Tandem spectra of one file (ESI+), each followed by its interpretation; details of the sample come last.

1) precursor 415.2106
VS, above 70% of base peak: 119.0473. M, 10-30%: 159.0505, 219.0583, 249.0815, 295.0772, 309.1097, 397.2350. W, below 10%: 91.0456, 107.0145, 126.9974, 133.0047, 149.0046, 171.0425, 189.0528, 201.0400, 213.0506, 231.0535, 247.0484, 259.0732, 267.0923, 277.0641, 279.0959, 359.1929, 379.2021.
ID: Composition C24H31O6+; not identified further. This scan alone may not settle the call. Much of the strong signal is not assigned to this ion. RT 1163 s.

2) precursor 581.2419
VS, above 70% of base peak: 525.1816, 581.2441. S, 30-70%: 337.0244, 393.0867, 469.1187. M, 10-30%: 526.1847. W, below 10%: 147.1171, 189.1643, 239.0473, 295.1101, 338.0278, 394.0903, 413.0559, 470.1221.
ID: Mass differences fit C4H8 to 525.1816. Low-mass fragments fit 147.1171 C11H15+. No formula scored well. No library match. RT 1164 s.

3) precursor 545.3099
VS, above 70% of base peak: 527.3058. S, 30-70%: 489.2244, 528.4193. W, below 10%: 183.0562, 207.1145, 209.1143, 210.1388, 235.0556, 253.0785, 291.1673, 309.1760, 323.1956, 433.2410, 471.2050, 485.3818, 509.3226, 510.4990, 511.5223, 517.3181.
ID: Tentative composition C31H45O8+. This ion alone may not settle the call. RT 1167 s.

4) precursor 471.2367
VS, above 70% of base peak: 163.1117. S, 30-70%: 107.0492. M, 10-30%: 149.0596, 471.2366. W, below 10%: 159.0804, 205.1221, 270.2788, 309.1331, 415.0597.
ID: Likely formula C27H34O7 ([M+H]+, ion C27H35O7+). RT 1167 s.
Peaks:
- 107.0492 C7H7O+
- 149.0596 C9H9O2+
- 159.0804 C11H11O+
- 163.1117 C11H15O+
- 309.1331 C16H21O6+
- 471.2366 precursor
Chance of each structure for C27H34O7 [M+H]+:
- CC(C)(C)c1cc(CCC(=O)OCC2(COC(=O)CCc3ccc(O)cc3)COC2)ccc1O (in silico): 0.17
- none of these: 0.83

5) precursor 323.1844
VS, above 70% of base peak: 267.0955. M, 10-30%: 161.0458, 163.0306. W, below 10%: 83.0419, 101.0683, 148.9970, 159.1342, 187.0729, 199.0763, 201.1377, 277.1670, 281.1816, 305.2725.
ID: Tentative composition C18H27O5+. This scan alone may not settle the call. Much of the strong signal is not assigned to this ion. RT 1168 s.

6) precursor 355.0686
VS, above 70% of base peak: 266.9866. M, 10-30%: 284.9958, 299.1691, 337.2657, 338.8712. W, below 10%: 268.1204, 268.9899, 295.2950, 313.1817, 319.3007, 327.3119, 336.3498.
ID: Likely siloxane background ion. This scan alone may not settle the call. RT 1182 s.

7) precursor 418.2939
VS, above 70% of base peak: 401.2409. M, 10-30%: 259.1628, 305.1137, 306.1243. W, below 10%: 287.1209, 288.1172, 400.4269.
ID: Tentative composition C25H40NO4+. This scan alone may not settle the call. Much of the strong signal is not assigned to this ion. RT 1191 s.

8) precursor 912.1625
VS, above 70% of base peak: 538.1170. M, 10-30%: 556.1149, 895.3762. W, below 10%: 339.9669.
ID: [M+H]+ of C27H44N7O20P3S; best candidate, uncertain: 3-Hydroxy-3-methylglutaryl-CoA, CC(O)(CC(=O)O)CC(=O)SCCNC(=O)CCNC(=O)C(O)C(C)(C)COP(=O)(O)OP(=O)(O)OCC1OC(n2cnc3c(N)ncnc32)C(O)C1OP(=O)(O)O. Class: Fatty Acyls. This scan alone may not settle the call. RT 1200 s.
Chance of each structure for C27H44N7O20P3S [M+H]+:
- 3-Hydroxy-3-methylglutaryl-CoA, CC(O)(CC(=O)O)CC(=O)SCCNC(=O)CCNC(=O)C(O)C(C)(C)COP(=O)(O)OP(=O)(O)OCC1OC(n2cnc3c(N)ncnc32)C(O)C1OP(=O)(O)O: 0.57
- 3-Hydroxyadipyl-CoA, CC(C)(COP(=O)(O)OP(=O)(O)OCC1OC(n2cnc3c(N)ncnc32)C(O)C1OP(=O)(O)O)C(O)C(=O)NCCC(=O)NCCSC(=O)CC(O)CCC(=O)O: 0.05
- none of these: 0.38

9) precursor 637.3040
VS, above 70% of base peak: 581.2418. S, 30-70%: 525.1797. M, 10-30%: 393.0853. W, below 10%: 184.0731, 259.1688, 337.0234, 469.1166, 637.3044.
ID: [M+H]+ of C33H50O8P2; best candidate, uncertain: CC(C)(C)c1ccc(OP2(=O)OCC3(CO2)COP(=O)(Oc2ccc(C(C)(C)C)cc2C(C)(C)C)OC3)c(C(C)(C)C)c1. This scan alone may not settle the call. RT 1205 s.
Peaks:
- 337.0234 C11H15O8P2+
- 393.0853 C15H23O8P2+
- 469.1166 C21H27O8P2+
- 525.1797 C25H35O8P2+
- 581.2418 C29H43O8P2+
- 637.3044 precursor
Chance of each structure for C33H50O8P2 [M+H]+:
- CC(C)(C)c1ccc(OP2(=O)OCC3(CO2)COP(=O)(Oc2ccc(C(C)(C)C)cc2C(C)(C)C)OC3)c(C(C)(C)C)c1: 0.60
- none of these: 0.40

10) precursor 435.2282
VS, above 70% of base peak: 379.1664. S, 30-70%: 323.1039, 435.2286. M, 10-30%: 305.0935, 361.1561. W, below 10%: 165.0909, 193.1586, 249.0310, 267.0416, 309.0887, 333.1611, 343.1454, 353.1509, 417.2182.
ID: Mass differences fit C4H8 to 379.1664. Candidate ion formulas, none certain: C24H36O5P+ 0.48. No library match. RT 1215 s.

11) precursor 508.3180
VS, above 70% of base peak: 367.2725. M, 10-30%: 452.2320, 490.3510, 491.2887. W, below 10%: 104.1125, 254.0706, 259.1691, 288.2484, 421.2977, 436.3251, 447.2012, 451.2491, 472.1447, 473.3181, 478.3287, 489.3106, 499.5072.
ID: Tentative composition C28H47NO5P+. This ion alone may not settle the call. RT 1216 s.

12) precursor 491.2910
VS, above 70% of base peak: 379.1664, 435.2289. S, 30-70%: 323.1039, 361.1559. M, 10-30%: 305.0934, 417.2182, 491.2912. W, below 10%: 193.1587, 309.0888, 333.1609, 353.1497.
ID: Likely formula C28H43O5P ([M+H]+, ion C28H44O5P+). RT 1217 s.
Peaks:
- 193.1587 C13H21O+
- 305.0934 C16H18O4P+
- 323.1039 C16H20O5P+
- 361.1559 C20H26O4P+
- 379.1664 C20H28O5P+
- 417.2182 C24H34O4P+
- 435.2289 C24H36O5P+
- 491.2912 precursor

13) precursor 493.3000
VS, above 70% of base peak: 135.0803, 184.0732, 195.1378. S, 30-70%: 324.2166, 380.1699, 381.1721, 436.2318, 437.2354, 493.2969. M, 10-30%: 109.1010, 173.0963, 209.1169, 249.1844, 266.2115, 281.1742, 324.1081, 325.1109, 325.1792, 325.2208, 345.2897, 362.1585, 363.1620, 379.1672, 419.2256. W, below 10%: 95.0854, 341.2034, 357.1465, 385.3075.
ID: Low-mass fragments fit 135.0803 C9H11O+, 109.1010 C8H13+, 95.0854 C7H11+. No formula scored well. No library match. RT 1221 s.

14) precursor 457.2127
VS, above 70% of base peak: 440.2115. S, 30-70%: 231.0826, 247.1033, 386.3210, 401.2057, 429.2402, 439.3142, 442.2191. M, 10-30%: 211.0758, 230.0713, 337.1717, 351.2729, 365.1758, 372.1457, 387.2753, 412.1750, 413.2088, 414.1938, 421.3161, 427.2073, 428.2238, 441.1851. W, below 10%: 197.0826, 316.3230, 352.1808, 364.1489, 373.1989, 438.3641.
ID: Composition C29H25N6+; not identified further. This scan alone may not settle the call. RT 1226 s.

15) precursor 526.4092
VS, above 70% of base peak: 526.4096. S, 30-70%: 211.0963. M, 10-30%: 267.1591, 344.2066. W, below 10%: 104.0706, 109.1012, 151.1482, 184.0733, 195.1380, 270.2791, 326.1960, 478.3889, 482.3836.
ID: Tentative composition C30H56NO6+. This scan alone may not settle the call. RT 1234 s.
Peaks:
- 104.0706 C4H10NO2+
- 195.1380 C12H19O2+
- 211.0963 C11H15O4+
- 267.1591 C15H23O4+
- 326.1960 C17H28NO5+
- 344.2066 C17H30NO6+
- 478.3889 C29H52NO4+
- 526.4096 precursor

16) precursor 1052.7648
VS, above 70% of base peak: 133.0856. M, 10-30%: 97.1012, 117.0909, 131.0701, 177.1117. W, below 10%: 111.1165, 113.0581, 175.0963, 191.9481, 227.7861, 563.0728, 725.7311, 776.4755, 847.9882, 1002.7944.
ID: Likely formula C52H106O19 ([M+NH4]+, ion C52H110NO19+). RT 1243 s.
Peaks:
- 97.1012 C7H13+
- 111.1165 C8H15+
- 117.0909 C6H13O2+
- 131.0701 C6H11O3+
- 133.0856 C6H13O3+
- 175.0963 C8H15O4+
- 177.1117 C8H17O4+
Chance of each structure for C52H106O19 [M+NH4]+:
- CCCCCCCCCCCCCCCCOCCOCCOCCOCCOCCOCCOCCOCCOCCOCCOCCOCCOCCOCCOCCOCCOCCOCCO: 0.45
- none of these: 0.55

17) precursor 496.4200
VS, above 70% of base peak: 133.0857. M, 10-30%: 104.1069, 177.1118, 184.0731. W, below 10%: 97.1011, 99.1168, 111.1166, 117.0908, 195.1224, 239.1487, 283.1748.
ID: [M+NH4]+ of C26H54O7; a weak lead is 3,6,9,12,15,18-Hexaoxadotriacontan-1-ol, CCCCCCCCCCCCCCOCCOCCOCCOCCOCCOCCO or something close to it. Class: Organooxygen compounds. RT 1246 s.
Peaks:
- 97.1011 C7H13+
- 111.1166 C8H15+
- 117.0908 C6H13O2+
- 195.1224 C8H19O5+
- 283.1748 C12H27O7+
Chance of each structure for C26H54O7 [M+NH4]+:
- 3,6,9,12,15,18-Hexaoxadotriacontan-1-ol, CCCCCCCCCCCCCCOCCOCCOCCOCCOCCOCCO: 0.25
- CCCCCCCCCCCCC(C)OCCOCCOCCOCCOCCOCCO (in silico): 0.07
- none of these: 0.68

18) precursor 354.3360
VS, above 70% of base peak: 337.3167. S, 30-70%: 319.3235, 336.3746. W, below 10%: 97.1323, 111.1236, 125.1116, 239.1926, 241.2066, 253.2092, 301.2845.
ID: Tentative composition C22H44NO2+. Much of the strong signal is not assigned to this ion. RT 1262 s.

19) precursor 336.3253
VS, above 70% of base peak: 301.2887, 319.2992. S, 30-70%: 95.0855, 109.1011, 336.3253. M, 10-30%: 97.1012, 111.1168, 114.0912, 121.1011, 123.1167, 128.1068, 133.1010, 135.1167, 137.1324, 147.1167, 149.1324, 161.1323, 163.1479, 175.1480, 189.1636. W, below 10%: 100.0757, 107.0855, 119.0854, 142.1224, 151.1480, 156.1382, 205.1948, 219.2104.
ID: Tentatively the lipid FA 22:2 amide (C22H41NO, [M+H]+). RT 1266 s.
Peaks:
- 95.0855 C7H11+
- 97.1012 C7H13+
- 100.0757 C5H10NO+
- 107.0855 C8H11+
- 109.1011 C8H13+
- 111.1168 C8H15+
- 114.0912 C6H12NO+
- 119.0854 C9H11+
- 121.1011 C9H13+
- 123.1167 C9H15+
- 128.1068 C7H14NO+
- 133.1010 C10H13+
- 135.1167 C10H15+
- 137.1324 C10H17+
- 142.1224 C8H16NO+
- 147.1167 C11H15+
- 149.1324 C11H17+
- 151.1480 C11H19+
- 156.1382 C9H18NO+
- 161.1323 C12H17+
- 163.1479 C12H19+
- 175.1480 C13H19+
- 205.1948 C15H25+
- 219.2104 C16H27+
- 301.2887 C22H37+
- 319.2992 C22H39O+
- 336.3253 precursor

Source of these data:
Species: Homo sapiens
Mass spectrometer: LTQ Orbitrap Velos
Preparation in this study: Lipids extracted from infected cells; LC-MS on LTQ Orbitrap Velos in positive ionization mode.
Strain: 2B4
Material: cells
Method: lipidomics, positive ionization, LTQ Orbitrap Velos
Treatment: icSARS-CoV infection
Dose: MOI 5
Time: 48 h post-infection
Project: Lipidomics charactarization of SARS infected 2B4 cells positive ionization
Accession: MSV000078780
